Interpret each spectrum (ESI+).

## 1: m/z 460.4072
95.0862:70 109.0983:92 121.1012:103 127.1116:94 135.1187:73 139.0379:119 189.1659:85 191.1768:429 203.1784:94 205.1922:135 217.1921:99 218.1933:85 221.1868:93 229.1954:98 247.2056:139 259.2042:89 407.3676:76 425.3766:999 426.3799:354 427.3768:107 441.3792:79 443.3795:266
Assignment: Best ion formula, uncertain: C30H52NO2+. What was isolated is the M+2 isotope of that ion. Retention 756 s.

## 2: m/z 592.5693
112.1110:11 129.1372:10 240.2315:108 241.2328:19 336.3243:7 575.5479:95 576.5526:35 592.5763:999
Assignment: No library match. Formula: undetermined. Fragments with one fitting formula: 129.1372 C7H17N2+, 112.1110 C7H14N+. Retention 760 s.

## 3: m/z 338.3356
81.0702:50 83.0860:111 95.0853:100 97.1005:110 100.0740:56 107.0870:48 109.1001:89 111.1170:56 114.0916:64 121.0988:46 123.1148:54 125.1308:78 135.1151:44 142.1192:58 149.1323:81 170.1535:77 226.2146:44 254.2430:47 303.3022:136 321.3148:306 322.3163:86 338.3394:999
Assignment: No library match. Formula: undetermined. Fragments with one fitting formula: 125.1308 C9H17+, 111.1170 C8H15+, 107.0870 C8H11+, 97.1005 C7H13+, 83.0860 C6H11+. Retention 764 s.

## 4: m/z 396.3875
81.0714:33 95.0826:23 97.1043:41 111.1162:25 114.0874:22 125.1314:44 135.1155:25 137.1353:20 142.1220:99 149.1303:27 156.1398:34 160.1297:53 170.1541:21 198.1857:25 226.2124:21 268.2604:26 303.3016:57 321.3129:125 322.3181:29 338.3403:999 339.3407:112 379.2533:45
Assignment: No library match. Tentative formulas, best first: C25H50NO2+ (score 0.38, explains 67%). Retention 765 s.

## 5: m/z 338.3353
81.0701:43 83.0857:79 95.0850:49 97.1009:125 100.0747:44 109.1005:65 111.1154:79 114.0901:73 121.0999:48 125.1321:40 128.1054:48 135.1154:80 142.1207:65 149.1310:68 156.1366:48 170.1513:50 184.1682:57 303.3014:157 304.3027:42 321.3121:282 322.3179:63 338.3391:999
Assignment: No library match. Formula: undetermined. Fragments with one fitting formula: 125.1321 C9H17+, 111.1154 C8H15+, 97.1009 C7H13+, 83.0857 C6H11+. Retention 766 s.

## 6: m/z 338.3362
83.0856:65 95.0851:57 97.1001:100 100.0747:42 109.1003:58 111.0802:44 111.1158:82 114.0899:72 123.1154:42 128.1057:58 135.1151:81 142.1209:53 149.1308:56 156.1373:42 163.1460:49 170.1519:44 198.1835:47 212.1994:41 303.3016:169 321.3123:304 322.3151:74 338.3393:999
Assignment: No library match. Formula: undetermined. Fragments with one fitting formula: 111.1158 C8H15+, 97.1001 C7H13+, 83.0856 C6H11+. Retention 767 s.

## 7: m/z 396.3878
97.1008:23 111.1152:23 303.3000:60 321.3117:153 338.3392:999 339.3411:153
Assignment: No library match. Tentative formulas, best first: C25H50NO2+ (score 0.31, explains 79%). Retention 767 s.

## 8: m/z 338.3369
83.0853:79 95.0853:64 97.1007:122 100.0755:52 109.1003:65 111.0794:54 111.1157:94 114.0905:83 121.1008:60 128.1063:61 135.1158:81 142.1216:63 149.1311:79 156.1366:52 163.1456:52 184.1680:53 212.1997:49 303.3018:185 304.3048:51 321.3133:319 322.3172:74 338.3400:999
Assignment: A weak lead: FA 22:1 amide, C22H43NO, [M+H]+. Retention 772 s.
Peak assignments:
338.3400 C22H44NO+ precursor
321.3133 C22H41O+ (loss of NH3)
303.3018 C22H39+ (loss of H2O + NH3)
212.1997 C13H26NO+
184.1680 C11H22NO+
156.1366 C9H18NO+
149.1311 C11H17+
142.1216 C8H16NO+
135.1158 C10H15+
128.1063 C7H14NO+
121.1008 C9H13+
114.0905 C6H12NO+
111.1157 C8H15+
111.0794 C7H11O+
109.1003 C8H13+
100.0755 C5H10NO+
97.1007 C7H13+
95.0853 C7H11+
83.0853 C6H11+

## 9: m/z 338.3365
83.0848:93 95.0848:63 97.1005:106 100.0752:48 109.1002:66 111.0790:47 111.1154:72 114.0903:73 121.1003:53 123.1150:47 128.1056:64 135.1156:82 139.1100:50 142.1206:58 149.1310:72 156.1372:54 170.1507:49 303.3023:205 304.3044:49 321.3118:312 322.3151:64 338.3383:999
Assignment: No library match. Formula: undetermined. Precursor loses NH3 to 321.3118. Fragments with one fitting formula: 111.1154 C8H15+, 97.1005 C7H13+, 83.0848 C6H11+. Retention 773 s.

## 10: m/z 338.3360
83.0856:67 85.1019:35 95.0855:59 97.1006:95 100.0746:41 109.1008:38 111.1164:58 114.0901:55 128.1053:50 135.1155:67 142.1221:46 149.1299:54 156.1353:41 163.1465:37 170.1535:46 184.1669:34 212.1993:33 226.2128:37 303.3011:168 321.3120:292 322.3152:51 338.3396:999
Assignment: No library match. Formula: undetermined. Precursor loses H2O + NH3 to 303.3011. Fragments with one fitting formula: 111.1164 C8H15+, 97.1006 C7H13+, 85.1019 C6H13+, 83.0856 C6H11+. Retention 774 s.

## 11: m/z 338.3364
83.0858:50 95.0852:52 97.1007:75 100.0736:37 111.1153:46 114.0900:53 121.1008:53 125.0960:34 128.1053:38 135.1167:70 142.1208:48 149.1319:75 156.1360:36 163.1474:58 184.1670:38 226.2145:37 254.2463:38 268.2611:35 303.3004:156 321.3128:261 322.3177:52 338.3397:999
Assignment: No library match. Formula: undetermined. Precursor loses H2O + NH3 to 303.3004. Fragments with one fitting formula: 111.1153 C8H15+, 97.1007 C7H13+, 83.0858 C6H11+. Retention 774 s.

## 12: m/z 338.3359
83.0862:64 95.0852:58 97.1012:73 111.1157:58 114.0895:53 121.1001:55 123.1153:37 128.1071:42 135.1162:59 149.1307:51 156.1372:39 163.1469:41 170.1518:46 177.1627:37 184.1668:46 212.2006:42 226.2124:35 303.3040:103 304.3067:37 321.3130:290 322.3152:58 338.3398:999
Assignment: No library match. Formula: undetermined. Fragments with one fitting formula: 111.1157 C8H15+, 97.1012 C7H13+, 83.0862 C6H11+. Retention 775 s.

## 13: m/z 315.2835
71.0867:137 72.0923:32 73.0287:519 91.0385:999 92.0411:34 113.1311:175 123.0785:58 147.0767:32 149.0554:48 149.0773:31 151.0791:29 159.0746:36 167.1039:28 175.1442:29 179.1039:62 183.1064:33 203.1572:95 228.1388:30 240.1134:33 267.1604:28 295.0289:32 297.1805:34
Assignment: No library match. Formula: undetermined. Fragments with one fitting formula: 113.1311 C8H17+, 91.0385 C3H7O3+, 73.0287 C3H5O2+, 71.0867 C5H11+. Retention 776 s.

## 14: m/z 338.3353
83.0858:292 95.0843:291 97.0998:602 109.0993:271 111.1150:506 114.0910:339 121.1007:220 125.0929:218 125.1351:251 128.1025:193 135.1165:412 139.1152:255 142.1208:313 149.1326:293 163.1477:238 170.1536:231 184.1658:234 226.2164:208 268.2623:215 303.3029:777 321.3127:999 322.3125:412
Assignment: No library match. Formula: undetermined. Fragments with one fitting formula: 111.1150 C8H15+, 97.0998 C7H13+, 83.0858 C6H11+. Retention 777 s.

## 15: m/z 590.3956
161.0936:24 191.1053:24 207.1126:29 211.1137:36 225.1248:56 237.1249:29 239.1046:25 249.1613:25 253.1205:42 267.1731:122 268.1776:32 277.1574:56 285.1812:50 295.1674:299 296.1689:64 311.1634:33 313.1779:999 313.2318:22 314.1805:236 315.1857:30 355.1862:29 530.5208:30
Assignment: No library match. Tentative formulas, best first: C36H52N3O4+ (score 0.18, explains 92%). Retention 780 s.

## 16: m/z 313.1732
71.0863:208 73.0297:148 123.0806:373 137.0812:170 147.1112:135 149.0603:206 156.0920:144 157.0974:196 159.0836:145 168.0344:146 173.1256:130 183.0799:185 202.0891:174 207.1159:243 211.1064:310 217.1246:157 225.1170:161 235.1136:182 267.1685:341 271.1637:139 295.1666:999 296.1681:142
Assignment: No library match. Tentative formulas, best first: C15H25N2O5+ (score 0.23, explains 69%). Precursor loses C2H2O to 271.1637, CH2O2 to 267.1685. Fragments with one fitting formula: 147.1112 C6H15N2O2+, 73.0297 C3H5O2+, 71.0863 C5H11+. Retention 782 s.

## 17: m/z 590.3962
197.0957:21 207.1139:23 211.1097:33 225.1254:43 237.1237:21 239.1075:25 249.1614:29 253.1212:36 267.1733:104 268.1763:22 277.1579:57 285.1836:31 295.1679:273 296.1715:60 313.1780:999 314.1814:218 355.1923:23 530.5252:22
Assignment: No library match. Tentative formulas, best first: C34H57NO5P+ (score 0.09, explains 97%). Retention 783 s.

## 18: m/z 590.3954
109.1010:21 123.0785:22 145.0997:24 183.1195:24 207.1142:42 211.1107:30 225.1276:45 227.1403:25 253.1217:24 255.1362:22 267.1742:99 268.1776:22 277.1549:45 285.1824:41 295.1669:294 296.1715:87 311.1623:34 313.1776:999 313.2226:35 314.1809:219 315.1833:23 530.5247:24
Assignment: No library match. Tentative formulas, best first: C30H56NO10+ (score 0.08, explains 94%). Retention 784 s.

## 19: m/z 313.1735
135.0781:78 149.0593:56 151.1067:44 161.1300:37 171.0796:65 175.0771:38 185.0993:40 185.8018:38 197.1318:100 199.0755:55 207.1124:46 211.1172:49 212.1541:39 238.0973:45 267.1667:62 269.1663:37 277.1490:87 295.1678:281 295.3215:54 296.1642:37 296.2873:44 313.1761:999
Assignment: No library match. Formula: undetermined. Precursor loses CH2O2 to 267.1667. Retention 785 s.

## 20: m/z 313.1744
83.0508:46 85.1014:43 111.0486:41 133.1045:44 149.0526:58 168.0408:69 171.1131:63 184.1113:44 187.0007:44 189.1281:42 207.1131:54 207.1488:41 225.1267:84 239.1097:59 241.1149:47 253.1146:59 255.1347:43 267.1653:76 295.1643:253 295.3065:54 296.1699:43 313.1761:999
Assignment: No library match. Formula: undetermined. Precursor loses H2O to 295.1643. Fragments with one fitting formula: 85.1014 C6H13+, 83.0508 C5H7O+. Retention 786 s.

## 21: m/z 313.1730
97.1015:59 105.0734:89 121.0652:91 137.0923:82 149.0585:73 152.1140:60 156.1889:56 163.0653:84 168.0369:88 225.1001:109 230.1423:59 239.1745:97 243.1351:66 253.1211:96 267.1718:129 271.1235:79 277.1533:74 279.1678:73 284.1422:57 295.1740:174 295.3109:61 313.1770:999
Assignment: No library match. Formula: undetermined. Precursor loses 2 H2O to 277.1533, C3H6 to 271.1235, C2H2O3 to 239.1745. Fragments with one fitting formula: 97.1015 C7H13+. Retention 786 s.

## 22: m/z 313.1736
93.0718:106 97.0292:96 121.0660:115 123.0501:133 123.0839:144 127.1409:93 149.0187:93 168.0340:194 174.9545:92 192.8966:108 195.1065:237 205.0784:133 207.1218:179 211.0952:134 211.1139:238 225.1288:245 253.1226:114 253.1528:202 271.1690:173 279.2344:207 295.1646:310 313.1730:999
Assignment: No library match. Formula: undetermined. Precursor loses H2O to 295.1646, C2H4O2 to 253.1528. Retention 788 s.

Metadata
Sample origin: Euphorbia lathyris
Acquired on: Maxis II q-TOF
Preparation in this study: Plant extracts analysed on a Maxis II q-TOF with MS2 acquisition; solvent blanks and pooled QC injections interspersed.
Run details: material: stem
Dataset: Various plant parts
Keywords: Euphorbia, LC-MS
